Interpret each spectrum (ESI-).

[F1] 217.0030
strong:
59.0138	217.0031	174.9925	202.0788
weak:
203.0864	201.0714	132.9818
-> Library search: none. No confident formula. Precursor loses C2H2O to 174.9925. Low-mass fragments fit 59.0138 C2H3O2-. It comes off at 11.1 min. CE 33.

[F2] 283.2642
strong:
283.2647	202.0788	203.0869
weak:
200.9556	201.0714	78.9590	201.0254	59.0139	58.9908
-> Ion C18H35O2-, likely [M-H]- of C18H36O2; structure open. It comes off at 11.1 min. CE 33.

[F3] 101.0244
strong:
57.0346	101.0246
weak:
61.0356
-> The ion is C4H5O3-. This scan alone may not settle the call. Confidence 0.98. It comes off at 11.1 min. CE 33.
Assigned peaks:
101.0246 C4H5O3- (precursor)
57.0346 C3H5O- (loss of CO2)

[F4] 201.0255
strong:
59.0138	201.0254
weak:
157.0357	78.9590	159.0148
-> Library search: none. Tentative formulas, best first: C5H13O4S2- (score 0.15, explains 62%). It comes off at 11.1 min. CE 33.

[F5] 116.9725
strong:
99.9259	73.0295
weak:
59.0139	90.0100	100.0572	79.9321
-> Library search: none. No confident formula. The spectrum may be mixed. It comes off at 11.1 min. CE 33.

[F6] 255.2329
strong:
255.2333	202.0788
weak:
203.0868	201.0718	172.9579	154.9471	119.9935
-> Ion C16H31O2-, likely [M-H]- of C16H32O2; structure open. It comes off at 11.0 min. CE 33.

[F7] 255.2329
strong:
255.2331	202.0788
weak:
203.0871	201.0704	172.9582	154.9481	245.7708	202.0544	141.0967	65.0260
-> Ion C16H31O2-, likely [M-H]- of C16H32O2; structure open. It comes off at 11.1 min. CE 33.

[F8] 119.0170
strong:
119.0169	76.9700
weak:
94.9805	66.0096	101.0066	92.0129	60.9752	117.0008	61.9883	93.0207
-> Reads as inorganic or metal-containing ion. This scan alone may not settle the call. Confidence 0.78. It comes off at 11.1 min. CE 33.

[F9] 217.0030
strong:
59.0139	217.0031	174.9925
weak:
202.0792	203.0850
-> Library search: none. No confident formula. Precursor loses C2H2O to 174.9925. Low-mass fragments fit 59.0139 C2H3O2-. It comes off at 11.2 min. CE 33.

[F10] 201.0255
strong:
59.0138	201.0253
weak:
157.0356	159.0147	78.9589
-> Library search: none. Tentative formulas, best first: C5H13O4S2- (score 0.09, explains 50%). It comes off at 11.2 min. CE 33.

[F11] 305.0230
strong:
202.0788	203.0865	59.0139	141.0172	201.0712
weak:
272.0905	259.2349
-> Probably not a sample metabolite as such: salt cluster ion, C8H12O8Na3-. This scan alone may not settle the call. Confidence 0.95. It comes off at 11.0 min. CE 33.

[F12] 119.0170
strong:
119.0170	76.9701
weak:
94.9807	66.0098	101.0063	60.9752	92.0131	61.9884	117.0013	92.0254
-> Reads as inorganic or metal-containing ion. Confidence 0.80. It comes off at 10.9 min. CE 33.

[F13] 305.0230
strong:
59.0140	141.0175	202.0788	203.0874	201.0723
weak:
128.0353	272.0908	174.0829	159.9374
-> Probably not a sample metabolite as such: salt cluster ion, C8H12O8Na3-. Confidence 0.97. It comes off at 11.2 min. CE 33.

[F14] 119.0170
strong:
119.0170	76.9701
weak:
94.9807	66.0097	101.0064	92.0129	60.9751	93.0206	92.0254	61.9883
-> Reads as inorganic or metal-containing ion. This scan alone may not settle the call. Confidence 0.78. It comes off at 11.2 min. CE 33.

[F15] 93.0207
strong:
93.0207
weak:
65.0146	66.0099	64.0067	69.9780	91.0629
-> Ion C3HN4-, likely [M-H]- of C3H2N4; structure open. It comes off at 10.9 min. CE 33.

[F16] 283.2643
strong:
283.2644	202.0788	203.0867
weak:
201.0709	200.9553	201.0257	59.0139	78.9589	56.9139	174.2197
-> Ion C18H35O2-, likely [M-H]- of C18H36O2; structure open. It comes off at 11.0 min. CE 33.

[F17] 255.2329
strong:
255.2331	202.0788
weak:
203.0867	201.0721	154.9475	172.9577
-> Ion C16H31O2-, likely [M-H]- of C16H32O2; structure open. It comes off at 11.0 min. CE 33.

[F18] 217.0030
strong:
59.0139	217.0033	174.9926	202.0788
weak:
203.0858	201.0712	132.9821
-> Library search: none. Tentative formulas, best first: C4H11O6P2- (score 0.19, explains 65%). Precursor loses C2H2O to 174.9926. Low-mass fragments fit 59.0139 C2H3O2-. It comes off at 10.9 min. CE 33.

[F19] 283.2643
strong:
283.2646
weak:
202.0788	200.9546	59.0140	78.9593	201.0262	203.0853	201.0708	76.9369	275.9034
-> Ion C18H35O2-, likely [M-H]- of C18H36O2; structure open. It comes off at 11.2 min. CE 33.

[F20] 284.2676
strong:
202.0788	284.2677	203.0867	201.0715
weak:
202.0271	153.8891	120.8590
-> The ion is C18H35O2-. What was isolated is the M+1 isotope of that ion. It comes off at 11.0 min. CE 33.

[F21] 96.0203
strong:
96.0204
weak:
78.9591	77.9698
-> Reads as inorganic or metal-containing ion. This scan alone may not settle the call. Confidence 0.78. It comes off at 11.0 min. CE 33.

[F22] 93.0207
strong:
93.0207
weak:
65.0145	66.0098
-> Ion C3HN4-, likely [M-H]- of C3H2N4; structure open. It comes off at 11.0 min. CE 33.

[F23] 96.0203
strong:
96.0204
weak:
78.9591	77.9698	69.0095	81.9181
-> Reads as inorganic or metal-containing ion. This scan alone may not settle the call. Confidence 0.78. It comes off at 11.2 min. CE 33.

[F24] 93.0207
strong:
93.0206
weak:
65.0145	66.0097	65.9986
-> Ion C3HN4-, likely [M-H]- of C3H2N4; structure open. It comes off at 11.1 min. CE 33.

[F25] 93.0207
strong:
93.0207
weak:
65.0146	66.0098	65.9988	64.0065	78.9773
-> Ion C3HN4-, likely [M-H]- of C3H2N4; structure open. It comes off at 11.2 min. CE 33.

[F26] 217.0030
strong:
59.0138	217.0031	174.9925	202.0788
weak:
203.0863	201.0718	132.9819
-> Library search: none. No confident formula. Precursor loses C2H2O to 174.9925. Low-mass fragments fit 59.0138 C2H3O2-. It comes off at 11.0 min. CE 33.

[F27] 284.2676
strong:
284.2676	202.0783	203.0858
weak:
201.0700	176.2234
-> The ion is C18H35O2-. What was isolated is the M+1 isotope of that ion. It comes off at 11.2 min. CE 33.

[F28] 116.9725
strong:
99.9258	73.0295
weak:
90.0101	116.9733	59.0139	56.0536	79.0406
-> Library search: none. No confident formula. The spectrum may be mixed. It comes off at 11.2 min. CE 33.

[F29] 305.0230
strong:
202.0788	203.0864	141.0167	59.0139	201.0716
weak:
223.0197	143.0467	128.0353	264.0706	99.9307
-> Probably not a sample metabolite as such: salt cluster ion, C8H12O8Na3-. This scan alone may not settle the call. Confidence 0.95. It comes off at 11.1 min. CE 33.

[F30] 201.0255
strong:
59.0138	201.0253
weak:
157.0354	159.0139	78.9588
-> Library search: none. Tentative formulas, best first: C5H13O4S2- (score 0.12, explains 56%). It comes off at 11.0 min. CE 33.

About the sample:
Mass spectrometer: Thermo Orbitrap Exploris 120
Preparation in this study: 25 mg colon homogenized in cold 80% methanol, dried, reconstituted; HILIC (BEH Amide) LC on Orbitrap Exploris 120, negative ESI, m/z 70-1050; pooled QC injected every 10 runs.
Study design: Tests whether loss of TIGAR in intestinal epithelium changes glycolysis and pentose phosphate pathway metabolites in mouse colon. Colon tissue from floxed control and epithelium-specific TIGAR knockout mice was compared with and without DSS-induced colitis, 3 mice per group.
Run type: pooled QC
Run details: chromatography: HILIC; ACQUITY UPLC BEH Amide (150 x 2.1 mm, 1.7 μm); material: Colon
Data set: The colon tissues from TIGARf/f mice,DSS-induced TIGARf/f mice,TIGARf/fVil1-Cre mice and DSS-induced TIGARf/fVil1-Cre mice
